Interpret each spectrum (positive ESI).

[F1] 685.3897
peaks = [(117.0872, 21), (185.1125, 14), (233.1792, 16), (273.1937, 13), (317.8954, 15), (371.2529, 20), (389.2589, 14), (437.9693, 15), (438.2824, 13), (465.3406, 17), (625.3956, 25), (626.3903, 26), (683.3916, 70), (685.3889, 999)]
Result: The ion is C34H62KO11+. Another ion of the same compound would help confirm this. tR 14.4 min.

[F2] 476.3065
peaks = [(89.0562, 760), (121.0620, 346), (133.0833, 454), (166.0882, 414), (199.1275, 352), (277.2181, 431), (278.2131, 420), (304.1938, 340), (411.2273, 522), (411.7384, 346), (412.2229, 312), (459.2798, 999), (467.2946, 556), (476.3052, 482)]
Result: Tentative composition C20H46NO11+. This scan alone may not settle the call. Much of the strong signal is not assigned to this ion. tR 14.4 min.

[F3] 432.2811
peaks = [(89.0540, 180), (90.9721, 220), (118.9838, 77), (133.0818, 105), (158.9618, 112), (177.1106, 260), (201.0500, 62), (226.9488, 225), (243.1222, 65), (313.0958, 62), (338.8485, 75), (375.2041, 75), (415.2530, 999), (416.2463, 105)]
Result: Tentative composition C18H42NO10+. This spectrum alone may not be enough to confirm it. tR 14.4 min.
Possible structures for C18H38O10 [M+NH4]+ (probability): Nonaethylene glycol, OCCOCCOCCOCCOCCOCCOCCOCCOCCO: 0.41; other: 0.59
Peak assignments: 416.2463 = C17H38NO10+ (loss of CH4); 415.2530 = C18H39O10+ (loss of NH3); 177.1106 = C8H17O4+

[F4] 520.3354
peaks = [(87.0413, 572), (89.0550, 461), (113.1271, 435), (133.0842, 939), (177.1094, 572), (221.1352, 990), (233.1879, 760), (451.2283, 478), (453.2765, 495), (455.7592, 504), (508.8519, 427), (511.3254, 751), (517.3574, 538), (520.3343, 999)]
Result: Tentative composition C22H50NO12+. Much of the strong signal is not assigned to this ion. tR 14.5 min.

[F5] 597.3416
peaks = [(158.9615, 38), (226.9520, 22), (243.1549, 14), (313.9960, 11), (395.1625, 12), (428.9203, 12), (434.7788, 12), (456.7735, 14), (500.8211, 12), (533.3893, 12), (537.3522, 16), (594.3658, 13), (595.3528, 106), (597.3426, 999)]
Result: The ion is C30H54KO9+. Another ion of the same compound would help confirm this. tR 14.5 min.

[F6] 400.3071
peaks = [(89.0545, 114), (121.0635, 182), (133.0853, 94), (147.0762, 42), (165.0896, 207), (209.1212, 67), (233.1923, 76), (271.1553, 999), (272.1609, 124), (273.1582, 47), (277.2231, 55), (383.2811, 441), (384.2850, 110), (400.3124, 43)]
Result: Tentatively Triton X-45(n=4), CC(C)(C)CC(C)(C)c1ccc(OCCOCCOCCOCCO)cc1 (C22H38O5, [M+NH4]+). Class: Benzene and substituted derivatives. tR 14.5 min.
Possible structures for C22H38O5 [M+NH4]+ (probability): Triton X-45(n=4), CC(C)(C)CC(C)(C)c1ccc(OCCOCCOCCOCCO)cc1: 0.65; CCCCCC(C)(C)c1ccc(OCCOCCOCCOCCO)cc1: 0.03; other: 0.32
Peak assignments: 383.2811 = C22H39O5+ (loss of NH3); 271.1553 = C14H23O5+; 165.0896 = C10H13O2+; 121.0635 = C8H9O+

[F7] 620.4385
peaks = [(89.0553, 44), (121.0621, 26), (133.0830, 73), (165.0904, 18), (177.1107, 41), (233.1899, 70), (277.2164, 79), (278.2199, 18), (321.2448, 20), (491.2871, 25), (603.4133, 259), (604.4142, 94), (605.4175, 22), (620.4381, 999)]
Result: Tentatively Igepal CA, CC(C)(C)CC(C)(C)c1ccc(OCCOCCOCCOCCOCCOCCOCCOCCOCCO)cc1 (C32H58O10, [M+NH4]+). Class: Benzene and substituted derivatives. tR 14.6 min.
Possible structures for C32H58O10 [M+NH4]+ (probability): Igepal CA, CC(C)(C)CC(C)(C)c1ccc(OCCOCCOCCOCCOCCOCCOCCOCCOCCO)cc1: 0.60; CCCCCCCCc1ccc(OCCOCCOCCOCCOCCOCCOCCOCCOCCO)cc1: 0.13; other: 0.27
Peak assignments: 620.4381 = C32H62NO10+ (precursor); 603.4133 = C32H59O10+ (loss of NH3); 491.2871 = C24H43O10+; 277.2164 = C18H29O2+; 233.1899 = C16H25O+; 177.1107 = C8H17O4+; 165.0904 = C10H13O2+

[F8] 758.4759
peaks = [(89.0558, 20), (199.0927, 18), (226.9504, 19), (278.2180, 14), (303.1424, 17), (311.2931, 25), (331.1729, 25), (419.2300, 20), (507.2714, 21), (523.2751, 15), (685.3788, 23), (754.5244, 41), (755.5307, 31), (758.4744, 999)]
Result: The ion is C32H72NO18+. Another ion of the same compound would help confirm this. tR 14.6 min.

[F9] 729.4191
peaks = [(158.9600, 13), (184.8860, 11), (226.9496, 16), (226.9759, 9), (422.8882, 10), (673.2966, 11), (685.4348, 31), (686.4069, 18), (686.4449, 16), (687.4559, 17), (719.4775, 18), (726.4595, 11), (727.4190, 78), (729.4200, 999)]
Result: Tentative composition C39H62NaO11+. This scan alone may not settle the call. tR 14.6 min.

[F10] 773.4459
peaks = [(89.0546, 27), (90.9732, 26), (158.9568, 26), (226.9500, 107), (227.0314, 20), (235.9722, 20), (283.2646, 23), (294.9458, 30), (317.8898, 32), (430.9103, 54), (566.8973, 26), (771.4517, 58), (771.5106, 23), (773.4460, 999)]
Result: Tentative composition C41H66NaO12+. This scan alone may not settle the call. tR 14.6 min.

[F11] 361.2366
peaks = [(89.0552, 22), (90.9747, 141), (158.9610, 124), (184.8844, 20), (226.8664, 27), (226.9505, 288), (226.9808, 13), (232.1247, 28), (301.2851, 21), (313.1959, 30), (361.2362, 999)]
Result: Tentative composition C20H34NaO4+. This scan alone may not settle the call. tR 14.6 min.

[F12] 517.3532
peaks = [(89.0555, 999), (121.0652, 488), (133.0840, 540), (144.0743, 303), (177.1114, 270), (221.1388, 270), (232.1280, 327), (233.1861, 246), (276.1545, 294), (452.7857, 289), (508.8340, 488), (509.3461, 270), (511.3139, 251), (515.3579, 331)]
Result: Tentative composition C28H51O8+. The selected precursor is its M+2 isotope peak. tR 14.6 min.

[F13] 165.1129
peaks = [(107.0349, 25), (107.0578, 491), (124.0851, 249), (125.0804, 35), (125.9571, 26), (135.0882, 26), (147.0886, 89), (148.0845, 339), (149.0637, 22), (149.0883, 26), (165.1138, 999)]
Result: The ion is C8H13N4+. This scan alone may not settle the call. tR 14.6 min.

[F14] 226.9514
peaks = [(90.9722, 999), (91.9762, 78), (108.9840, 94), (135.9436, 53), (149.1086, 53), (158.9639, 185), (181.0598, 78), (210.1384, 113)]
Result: Probably not a sample metabolite as such: salt cluster ion, C3HO4F3Na3+. tR 14.6 min.

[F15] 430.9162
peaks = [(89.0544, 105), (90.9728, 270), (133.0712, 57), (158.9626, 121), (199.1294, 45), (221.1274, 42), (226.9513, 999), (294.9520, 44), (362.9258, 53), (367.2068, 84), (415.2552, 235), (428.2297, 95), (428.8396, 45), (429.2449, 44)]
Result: Reads as inorganic or metal-containing ion. This scan alone may not settle the call. tR 14.6 min.

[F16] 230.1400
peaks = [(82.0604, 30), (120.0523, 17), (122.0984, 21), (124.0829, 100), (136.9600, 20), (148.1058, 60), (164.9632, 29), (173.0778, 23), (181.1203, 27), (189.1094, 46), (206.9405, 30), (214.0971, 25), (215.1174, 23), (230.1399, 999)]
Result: The ion is C12H16N5+. This scan alone may not settle the call. tR 14.6 min.

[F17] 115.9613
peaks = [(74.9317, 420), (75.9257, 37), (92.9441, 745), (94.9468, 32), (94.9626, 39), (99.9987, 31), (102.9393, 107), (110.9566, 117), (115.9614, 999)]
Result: Reads as inorganic or metal-containing ion. tR 14.7 min.

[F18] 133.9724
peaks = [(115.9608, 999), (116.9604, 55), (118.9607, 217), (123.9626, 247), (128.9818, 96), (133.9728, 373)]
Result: Tentative composition C3H4NOS2+. tR 14.7 min.
Possible structures for C3H3NOS2 [M+H]+ (probability): N-(1,3-dithiol-2-ylidene)hydroxylamine, ON=c1sccs1: 0.35; N-(dithiol-3-ylidene)hydroxylamine, ON=c1ccss1: 0.10; other: 0.55
Peak assignments: 133.9728 = C3H4NOS2+ (precursor); 115.9608 = C3H2NS2+ (loss of H2O)

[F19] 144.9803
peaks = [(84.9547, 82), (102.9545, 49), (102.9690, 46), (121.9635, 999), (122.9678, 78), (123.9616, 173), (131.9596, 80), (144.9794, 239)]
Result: Reads as inorganic or metal-containing ion. tR 14.7 min.

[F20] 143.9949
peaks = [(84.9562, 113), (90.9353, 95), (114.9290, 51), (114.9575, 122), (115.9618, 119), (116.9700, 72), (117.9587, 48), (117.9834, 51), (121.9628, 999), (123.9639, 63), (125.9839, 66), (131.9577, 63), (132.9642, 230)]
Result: Reads as inorganic or metal-containing ion. tR 14.7 min.

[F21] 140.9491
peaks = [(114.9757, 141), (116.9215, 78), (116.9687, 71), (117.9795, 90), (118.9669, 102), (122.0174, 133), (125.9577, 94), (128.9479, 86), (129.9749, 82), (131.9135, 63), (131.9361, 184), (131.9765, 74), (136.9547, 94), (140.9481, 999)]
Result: Reads as inorganic or metal-containing ion. This scan alone may not settle the call. tR 14.7 min.

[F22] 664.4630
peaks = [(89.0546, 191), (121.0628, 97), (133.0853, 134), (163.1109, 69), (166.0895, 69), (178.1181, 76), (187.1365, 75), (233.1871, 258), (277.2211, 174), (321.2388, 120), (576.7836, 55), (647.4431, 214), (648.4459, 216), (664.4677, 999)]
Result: Tentative composition C34H66NO11+. tR 14.7 min.
Peak assignments: 664.4677 = C34H66NO11+ (precursor); 321.2388 = C20H33O3+; 233.1871 = C16H25O+; 163.1109 = C11H15O+; 133.0853 = C6H13O3+; 121.0628 = C8H9O+

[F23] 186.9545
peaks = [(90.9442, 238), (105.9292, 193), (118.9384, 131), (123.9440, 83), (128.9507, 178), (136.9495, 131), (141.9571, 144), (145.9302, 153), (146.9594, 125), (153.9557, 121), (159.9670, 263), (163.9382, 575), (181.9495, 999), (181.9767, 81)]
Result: Reads as inorganic or metal-containing ion. tR 14.9 min.

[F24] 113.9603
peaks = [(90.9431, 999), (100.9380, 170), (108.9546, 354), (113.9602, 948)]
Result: Reads as inorganic or metal-containing ion. tR 14.9 min.

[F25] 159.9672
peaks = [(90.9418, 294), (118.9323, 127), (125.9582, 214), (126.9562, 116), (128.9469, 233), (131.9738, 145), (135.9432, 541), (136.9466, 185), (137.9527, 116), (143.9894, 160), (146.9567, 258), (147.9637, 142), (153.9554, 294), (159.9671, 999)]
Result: Reads as inorganic or metal-containing ion. This scan alone may not settle the call. tR 14.9 min.

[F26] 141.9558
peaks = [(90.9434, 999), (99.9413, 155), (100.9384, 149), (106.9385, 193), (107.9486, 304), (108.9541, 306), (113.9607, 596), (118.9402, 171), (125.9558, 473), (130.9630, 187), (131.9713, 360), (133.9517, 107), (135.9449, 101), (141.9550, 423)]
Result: Reads as inorganic or metal-containing ion. tR 14.9 min.

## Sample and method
Sample origin: Citrus sinensis
Acquired on: maXis 4G
Sample: material: leaf; extract: ethanol (100%)
Dataset: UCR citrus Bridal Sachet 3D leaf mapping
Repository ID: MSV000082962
